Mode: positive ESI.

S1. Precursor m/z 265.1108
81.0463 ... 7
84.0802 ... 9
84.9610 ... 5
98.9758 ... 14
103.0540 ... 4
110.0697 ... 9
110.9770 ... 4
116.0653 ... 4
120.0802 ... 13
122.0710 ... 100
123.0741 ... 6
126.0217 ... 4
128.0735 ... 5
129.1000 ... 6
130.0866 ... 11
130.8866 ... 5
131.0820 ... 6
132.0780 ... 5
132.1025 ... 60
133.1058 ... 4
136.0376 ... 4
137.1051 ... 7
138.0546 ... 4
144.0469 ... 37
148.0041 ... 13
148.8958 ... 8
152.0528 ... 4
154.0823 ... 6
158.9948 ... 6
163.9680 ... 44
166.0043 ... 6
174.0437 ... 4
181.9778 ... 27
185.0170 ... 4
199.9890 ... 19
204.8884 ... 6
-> Composition C12H17N4OS+; not identified further. Some main peaks are unassigned, so the spectrum may be mixed. RT 15 s.

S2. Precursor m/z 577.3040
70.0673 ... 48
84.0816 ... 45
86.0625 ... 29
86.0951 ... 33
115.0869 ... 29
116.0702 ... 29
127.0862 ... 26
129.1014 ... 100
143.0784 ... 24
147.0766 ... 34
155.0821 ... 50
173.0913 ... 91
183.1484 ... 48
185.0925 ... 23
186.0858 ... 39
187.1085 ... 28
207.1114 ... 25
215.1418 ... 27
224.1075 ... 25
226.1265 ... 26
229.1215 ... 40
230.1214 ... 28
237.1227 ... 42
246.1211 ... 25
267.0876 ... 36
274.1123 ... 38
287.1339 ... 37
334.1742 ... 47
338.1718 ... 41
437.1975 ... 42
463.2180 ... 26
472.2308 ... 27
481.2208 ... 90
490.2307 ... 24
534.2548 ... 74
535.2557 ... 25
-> Small ions: 116.0702 C5H10NO2+, 115.0869 C5H11N2O+, 86.0951 C5H12N+, 84.0816 C5H10N+. Possible markers: 86.0951 (leucine or isoleucine immonium), 84.0816 (lysine or pipecolate immonium). RT 169 s.

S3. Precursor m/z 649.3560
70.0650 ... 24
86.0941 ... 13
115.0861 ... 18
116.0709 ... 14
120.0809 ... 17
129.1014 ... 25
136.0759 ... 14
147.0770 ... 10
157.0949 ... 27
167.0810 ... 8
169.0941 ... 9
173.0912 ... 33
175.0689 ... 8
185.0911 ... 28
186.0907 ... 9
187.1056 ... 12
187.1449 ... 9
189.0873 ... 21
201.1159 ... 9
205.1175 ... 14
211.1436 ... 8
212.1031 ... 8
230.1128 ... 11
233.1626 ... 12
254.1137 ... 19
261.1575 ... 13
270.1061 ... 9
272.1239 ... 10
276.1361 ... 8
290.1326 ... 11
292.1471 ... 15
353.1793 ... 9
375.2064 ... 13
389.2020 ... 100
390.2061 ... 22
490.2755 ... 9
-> Small ions: 136.0759 C8H10NO+, 120.0809 C8H10N+, 116.0709 C5H10NO2+, 115.0861 C5H11N2O+, 70.0650 C4H8N+. Possible markers: 120.0809 (phenylalanine immonium), 70.0650 (proline immonium). RT 203 s.

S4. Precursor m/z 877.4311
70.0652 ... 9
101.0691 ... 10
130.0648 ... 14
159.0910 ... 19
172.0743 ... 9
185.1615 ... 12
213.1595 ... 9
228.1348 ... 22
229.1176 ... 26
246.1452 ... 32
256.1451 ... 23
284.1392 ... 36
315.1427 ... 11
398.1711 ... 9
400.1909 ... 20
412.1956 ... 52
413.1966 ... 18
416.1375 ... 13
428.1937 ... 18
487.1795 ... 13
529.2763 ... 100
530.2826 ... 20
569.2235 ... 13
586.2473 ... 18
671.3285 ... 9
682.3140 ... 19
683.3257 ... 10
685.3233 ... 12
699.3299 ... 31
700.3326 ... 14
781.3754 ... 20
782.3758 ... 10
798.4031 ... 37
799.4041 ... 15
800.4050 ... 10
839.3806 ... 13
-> Small ions: 159.0910 C10H11N2+, 130.0648 C9H8N+, 70.0652 C4H8N+. Possible markers: 159.0910 (tryptophan immonium). RT 253 s.

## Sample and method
Organism or sample type: Acinonyx jubatus
Acquired on: maXis
Preparation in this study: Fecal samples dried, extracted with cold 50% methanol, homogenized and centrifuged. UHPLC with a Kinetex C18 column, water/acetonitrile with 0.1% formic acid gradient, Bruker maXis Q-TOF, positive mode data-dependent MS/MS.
Sample metadata: method: C18 UHPLC, maXis Q-TOF, positive mode; treatment: diet transition phase 3; extract: 50% methanol; material: feces
Title: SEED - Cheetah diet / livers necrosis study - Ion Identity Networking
Tags: cheetah, liver, diet, food, fecal
Accession: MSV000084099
